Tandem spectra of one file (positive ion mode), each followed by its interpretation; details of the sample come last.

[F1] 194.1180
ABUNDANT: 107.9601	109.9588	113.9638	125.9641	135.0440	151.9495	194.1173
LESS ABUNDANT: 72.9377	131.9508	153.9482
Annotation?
Likely formula C11H15NO2 ([M+H]+, ion C11H16NO2+). Much of the strong signal is not assigned to this ion. tR 384 s.

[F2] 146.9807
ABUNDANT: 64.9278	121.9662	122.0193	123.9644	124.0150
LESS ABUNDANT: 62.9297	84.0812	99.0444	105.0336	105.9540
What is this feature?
Likely inorganic or metal-containing ion. A better scan would help confirm this. Estimated probability 0.75. tR 385 s.

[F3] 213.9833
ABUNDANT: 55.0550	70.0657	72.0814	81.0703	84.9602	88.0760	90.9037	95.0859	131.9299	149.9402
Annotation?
Likely inorganic or metal-containing ion. A better scan would help confirm this. Estimated probability 0.78. tR 386 s.

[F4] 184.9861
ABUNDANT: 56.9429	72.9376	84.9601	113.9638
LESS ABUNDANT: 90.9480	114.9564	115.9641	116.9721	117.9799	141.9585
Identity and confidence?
Likely inorganic or metal-containing ion. Estimated probability 0.80. tR 386 s.

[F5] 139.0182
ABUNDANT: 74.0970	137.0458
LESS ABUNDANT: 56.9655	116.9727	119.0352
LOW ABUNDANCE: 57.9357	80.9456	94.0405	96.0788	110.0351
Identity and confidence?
Likely inorganic or metal-containing ion. A better scan would help confirm this. Estimated probability 0.78. tR 386 s.

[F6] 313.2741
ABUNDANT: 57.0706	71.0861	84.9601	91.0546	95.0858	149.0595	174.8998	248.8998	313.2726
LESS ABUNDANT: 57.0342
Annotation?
Low-mass fragments fit 95.0858 C7H11+, 91.0546 C7H7+, 71.0861 C5H11+, 57.0706 C4H9+, 57.0342 C3H5O+. Commonly read as 91.0546 (benzyl or tropylium), though other structures fit. tR 387 s.

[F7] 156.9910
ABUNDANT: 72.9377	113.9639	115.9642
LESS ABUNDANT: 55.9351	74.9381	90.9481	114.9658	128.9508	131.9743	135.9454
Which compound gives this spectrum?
Likely inorganic or metal-containing ion. Estimated probability 0.80. tR 388 s.

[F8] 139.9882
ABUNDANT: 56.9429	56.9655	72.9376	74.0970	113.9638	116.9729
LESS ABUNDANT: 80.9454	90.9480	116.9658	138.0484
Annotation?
Likely inorganic or metal-containing ion. Estimated probability 0.80. tR 388 s.

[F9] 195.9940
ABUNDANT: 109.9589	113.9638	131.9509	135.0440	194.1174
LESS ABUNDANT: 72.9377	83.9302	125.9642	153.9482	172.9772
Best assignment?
Likely inorganic or metal-containing ion. Estimated probability 0.80. tR 389 s.

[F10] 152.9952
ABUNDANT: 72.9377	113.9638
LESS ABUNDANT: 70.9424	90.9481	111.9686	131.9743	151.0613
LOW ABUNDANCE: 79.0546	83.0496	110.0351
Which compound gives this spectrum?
Likely inorganic or metal-containing ion. Estimated probability 0.80. tR 389 s.

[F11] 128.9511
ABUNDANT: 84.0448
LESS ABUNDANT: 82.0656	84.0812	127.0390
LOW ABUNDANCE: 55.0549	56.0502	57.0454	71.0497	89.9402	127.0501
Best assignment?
Unknown. tR 389 s.

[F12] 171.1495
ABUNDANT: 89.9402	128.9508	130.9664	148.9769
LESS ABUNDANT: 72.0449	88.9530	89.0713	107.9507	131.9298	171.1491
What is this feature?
Ion formula probably C9H19N2O+. The call may need more than this one scan. Much of the strong signal is not assigned to this ion. tR 390 s.

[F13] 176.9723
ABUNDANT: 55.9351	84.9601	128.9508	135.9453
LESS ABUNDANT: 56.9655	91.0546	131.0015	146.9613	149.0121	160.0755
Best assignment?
Likely inorganic or metal-containing ion. Estimated probability 0.80. tR 392 s.

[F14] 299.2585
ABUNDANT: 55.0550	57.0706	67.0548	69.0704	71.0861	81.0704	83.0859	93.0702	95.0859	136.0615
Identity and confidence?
Low-mass fragments fit 95.0859 C7H11+, 93.0702 C7H9+, 83.0859 C6H11+, 81.0704 C6H9+, 71.0861 C5H11+, 69.0704 C5H9+, 67.0548 C5H7+, 57.0706 C4H9+. tR 393 s.

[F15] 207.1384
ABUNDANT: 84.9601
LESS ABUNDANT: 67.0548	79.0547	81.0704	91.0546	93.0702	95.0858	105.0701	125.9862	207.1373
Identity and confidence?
Low-mass fragments fit 105.0701 C8H9+, 95.0858 C7H11+, 93.0702 C7H9+, 91.0546 C7H7+, 81.0704 C6H9+, 79.0547 C6H7+, 67.0548 C5H7+. Commonly read as 91.0546 (benzyl or tropylium), though other structures fit. tR 394 s.

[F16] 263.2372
ABUNDANT: 67.0548 [C5H7+]	69.0705 [C5H9+]	81.0703 [C6H9+]	84.9601	93.0701 [C7H9+]	95.0859 [C7H11+]	109.1015 [C8H13+]	121.1010	245.2263 [C18H29+ loss of H2O]	263.2364 [C18H31O+ precursor]
What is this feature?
Composition C18H31O+; not identified further. Likely class: Fatty Acyls. Estimated probability 1.00. tR 395 s.

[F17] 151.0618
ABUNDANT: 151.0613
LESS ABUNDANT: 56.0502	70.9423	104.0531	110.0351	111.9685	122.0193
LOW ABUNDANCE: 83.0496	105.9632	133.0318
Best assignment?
Ion formula probably C6H7N4O+. tR 395 s.

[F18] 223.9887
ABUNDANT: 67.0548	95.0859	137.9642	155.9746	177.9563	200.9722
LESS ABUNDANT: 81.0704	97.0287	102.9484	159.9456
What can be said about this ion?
Likely inorganic or metal-containing ion. A better scan would help confirm this. Estimated probability 0.78. tR 396 s.

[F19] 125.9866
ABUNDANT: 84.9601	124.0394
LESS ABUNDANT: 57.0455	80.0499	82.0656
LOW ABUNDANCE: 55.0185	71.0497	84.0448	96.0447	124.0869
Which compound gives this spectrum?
Unknown. tR 397 s.

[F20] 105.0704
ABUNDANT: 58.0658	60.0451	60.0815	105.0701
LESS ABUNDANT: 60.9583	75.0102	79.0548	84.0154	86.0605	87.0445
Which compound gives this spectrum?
Composition C8H9+; not identified further. May be an in-source fragment. Much of the strong signal is not assigned to this ion. tR 397 s.

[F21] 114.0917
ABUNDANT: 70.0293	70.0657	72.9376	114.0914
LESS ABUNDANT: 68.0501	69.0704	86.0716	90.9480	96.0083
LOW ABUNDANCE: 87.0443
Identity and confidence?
Likely formula C6H11NO ([M+H]+, ion C6H12NO+). tR 397 s.

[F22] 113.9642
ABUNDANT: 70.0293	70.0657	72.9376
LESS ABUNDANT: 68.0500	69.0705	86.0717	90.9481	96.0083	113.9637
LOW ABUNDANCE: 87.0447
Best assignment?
Not annotated. tR 399 s.

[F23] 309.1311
ABUNDANT: 67.0548 [C5H7+]	81.0703 [C6H9+]	95.0859 [C7H11+]	309.1300 [C14H22NaO6+ precursor]
LESS ABUNDANT: 69.0704 [C5H9+]	93.0703 [C7H9+]	109.1011 [C8H13+]	121.0287 [C7H5O2+]	274.0916	307.2587
Best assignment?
Ion formula probably C14H22NaO6+. The call may need more than this one scan. Estimated probability 0.73. tR 400 s.

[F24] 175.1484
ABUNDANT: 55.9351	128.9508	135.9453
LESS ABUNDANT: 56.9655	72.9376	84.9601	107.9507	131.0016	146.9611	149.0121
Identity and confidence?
Ion formula probably C13H19+. The call may need more than this one scan. Much of the strong signal is not assigned to this ion. tR 400 s.

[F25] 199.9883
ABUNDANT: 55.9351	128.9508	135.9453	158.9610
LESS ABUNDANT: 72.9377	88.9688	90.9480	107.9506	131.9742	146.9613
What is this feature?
Likely inorganic or metal-containing ion. Estimated probability 0.80. tR 401 s.

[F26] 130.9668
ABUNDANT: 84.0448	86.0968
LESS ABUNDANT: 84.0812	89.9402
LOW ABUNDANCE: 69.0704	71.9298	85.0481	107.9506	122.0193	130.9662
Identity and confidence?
Reads as iron adduct ion (FeC2H5NO2+). A better scan would help confirm this. Estimated probability 0.95. tR 401 s.

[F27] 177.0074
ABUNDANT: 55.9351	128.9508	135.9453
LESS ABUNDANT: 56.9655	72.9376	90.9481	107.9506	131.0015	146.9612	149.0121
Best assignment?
Reads as iron adduct ion (FeC2H9N4O2+). Estimated probability 0.94. tR 402 s.

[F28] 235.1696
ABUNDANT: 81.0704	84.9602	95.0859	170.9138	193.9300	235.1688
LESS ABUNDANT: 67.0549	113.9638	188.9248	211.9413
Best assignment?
Composition C15H23O2+; not identified further. tR 402 s.

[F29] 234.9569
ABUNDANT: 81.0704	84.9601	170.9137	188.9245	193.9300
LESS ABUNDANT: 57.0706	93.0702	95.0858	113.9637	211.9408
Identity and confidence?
Reads as iron adduct ion (FeC5H8N2O3Cl+). A better scan would help confirm this. Estimated probability 0.76. tR 402 s.

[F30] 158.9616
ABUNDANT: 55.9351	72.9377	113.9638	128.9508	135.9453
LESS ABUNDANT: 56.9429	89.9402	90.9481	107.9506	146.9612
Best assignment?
Likely inorganic or metal-containing ion. Estimated probability 0.80. tR 404 s.

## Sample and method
Mass spectrometer: Q Exactive Plus
Study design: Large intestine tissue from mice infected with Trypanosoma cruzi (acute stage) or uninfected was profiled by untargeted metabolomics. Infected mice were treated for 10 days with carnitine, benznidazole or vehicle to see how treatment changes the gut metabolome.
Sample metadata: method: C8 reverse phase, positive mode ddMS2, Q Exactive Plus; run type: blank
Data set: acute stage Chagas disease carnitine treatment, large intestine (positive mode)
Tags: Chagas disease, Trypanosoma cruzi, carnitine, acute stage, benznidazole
